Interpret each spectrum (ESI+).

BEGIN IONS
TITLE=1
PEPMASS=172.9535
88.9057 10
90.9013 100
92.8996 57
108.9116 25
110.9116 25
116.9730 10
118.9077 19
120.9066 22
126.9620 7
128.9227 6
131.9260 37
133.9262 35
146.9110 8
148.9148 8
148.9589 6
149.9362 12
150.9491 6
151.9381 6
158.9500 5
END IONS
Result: Reads as inorganic or metal-containing ion. (p = 0.80). Elutes at 11.1 min.

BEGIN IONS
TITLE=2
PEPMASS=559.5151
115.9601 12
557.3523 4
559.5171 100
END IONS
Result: Composition C34H68N2NaO2+; not identified further. Another ion of the same compound would help confirm this. Elutes at 11.2 min.

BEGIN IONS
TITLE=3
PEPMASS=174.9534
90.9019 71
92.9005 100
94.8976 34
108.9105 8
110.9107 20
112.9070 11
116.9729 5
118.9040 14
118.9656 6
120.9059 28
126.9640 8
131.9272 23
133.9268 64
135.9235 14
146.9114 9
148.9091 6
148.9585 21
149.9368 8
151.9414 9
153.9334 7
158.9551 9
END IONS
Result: Reads as inorganic or metal-containing ion. (p = 0.80). Elutes at 11.2 min.

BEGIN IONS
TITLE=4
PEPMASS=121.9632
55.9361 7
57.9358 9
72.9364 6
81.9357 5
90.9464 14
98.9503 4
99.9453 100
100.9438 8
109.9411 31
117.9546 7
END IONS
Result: Reads as inorganic or metal-containing ion. (p = 0.80). Elutes at 12.2 min.

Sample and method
Acquired on: impact
Method: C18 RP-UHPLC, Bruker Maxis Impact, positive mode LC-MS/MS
Run type: blank
